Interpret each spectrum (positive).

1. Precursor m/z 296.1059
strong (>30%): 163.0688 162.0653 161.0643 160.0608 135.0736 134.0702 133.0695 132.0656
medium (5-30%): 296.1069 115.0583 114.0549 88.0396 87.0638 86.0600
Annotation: Small ions: 132.0656 C5H10NO3+, 114.0549 C5H8NO2+, 88.0396 C3H6NO2+, 86.0600 C4H8NO+. It comes off at 0.4 min.

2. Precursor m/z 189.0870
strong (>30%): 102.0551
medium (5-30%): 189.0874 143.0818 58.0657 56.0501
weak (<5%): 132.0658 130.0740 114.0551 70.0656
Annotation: Tentatively 2-[3-(carboxymethyl)imidazolidin-1-yl]acetic acid, O=C(O)CN1CCN(CC(=O)O)C1 (C7H12N2O4, [M+H]+). It comes off at 0.5 min.
Annotated peaks: 189.0874 precursor; 143.0818 C6H11N2O2+ loss of CH2O2; 114.0551 C5H8NO2+ loss of C2H5NO2; 102.0551 C4H8NO2+ loss of C3H5NO2; 58.0657 C3H8N+; 56.0501 C3H6N+
Ranked candidates for C7H12N2O4 [M+H]+: 2-[3-(carboxymethyl)imidazolidin-1-yl]acetic acid, O=C(O)CN1CCN(CC(=O)O)C1: 0.63; other: 0.37

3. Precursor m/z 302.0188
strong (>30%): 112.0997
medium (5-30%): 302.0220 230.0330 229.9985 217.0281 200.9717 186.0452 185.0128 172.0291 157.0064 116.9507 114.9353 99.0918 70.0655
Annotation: Small ions: 99.0918 C5H11N2+, 70.0655 C4H8N+. Commonly read as 70.0655 (proline immonium), though other structures fit. It comes off at 0.5 min.

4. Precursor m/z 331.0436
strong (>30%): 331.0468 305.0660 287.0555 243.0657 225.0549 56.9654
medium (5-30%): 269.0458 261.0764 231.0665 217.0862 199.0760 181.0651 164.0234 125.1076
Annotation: Formula candidates: C16H11O8+, score 0.15. Small ions: 125.1076 C7H13N2+. It comes off at 0.5 min.

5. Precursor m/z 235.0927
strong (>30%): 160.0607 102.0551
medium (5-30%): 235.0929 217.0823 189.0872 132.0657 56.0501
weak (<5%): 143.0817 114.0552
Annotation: [M+H]+ of C8H14N2O6, probably Ethylenediaminetriacetic acid, O=C(O)CNCCN(CC(=O)O)CC(=O)O. It comes off at 0.6 min.
Annotated peaks: 235.0929 precursor; 217.0823 C8H13N2O5+ loss of H2O; 189.0872 C7H13N2O4+ loss of CH2O2; 160.0607 C6H10NO4+ (*CCN(CC(=O)O)CC(=O)O); 132.0657 C5H10NO3+; 102.0551 C4H8NO2+ (*CCNCC(=O)O); 56.0501 C3H6N+
Ranked candidates for C8H14N2O6 [M+H]+: Ethylenediaminetriacetic acid, O=C(O)CNCCN(CC(=O)O)CC(=O)O: 0.71; other: 0.29

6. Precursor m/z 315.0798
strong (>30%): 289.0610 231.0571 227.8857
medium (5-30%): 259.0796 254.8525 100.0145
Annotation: Best ion formula, uncertain: C10H16N2NaO8+. This scan alone may not settle the call. Some main peaks are unassigned, so the spectrum may be mixed. It comes off at 0.6 min.

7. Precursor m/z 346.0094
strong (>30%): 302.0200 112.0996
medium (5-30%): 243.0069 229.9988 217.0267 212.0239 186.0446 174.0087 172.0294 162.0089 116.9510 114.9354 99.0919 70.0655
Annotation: Mass differences fit CO2 to 302.0200. Small ions: 99.0919 C5H11N2+, 70.0655 C4H8N+. Commonly read as 70.0655 (proline immonium), though other structures fit. It comes off at 0.6 min.

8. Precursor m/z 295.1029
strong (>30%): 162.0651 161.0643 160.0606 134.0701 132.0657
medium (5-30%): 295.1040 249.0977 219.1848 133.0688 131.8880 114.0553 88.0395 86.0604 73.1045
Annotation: Small ions: 132.0657 C5H10NO3+, 114.0553 C5H8NO2+, 88.0395 C3H6NO2+, 86.0604 C4H8NO+. It comes off at 1.0 min.

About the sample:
Organism or sample type: Homo sapiens
Mass spectrometer: Q Exactive
Study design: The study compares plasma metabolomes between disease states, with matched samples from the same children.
This injection: extract: methanol-water 4:1; material: blood plasma; clinical group: other illness (unspecified); method: C18 reverse phase, positive mode, Q Exactive
Dataset: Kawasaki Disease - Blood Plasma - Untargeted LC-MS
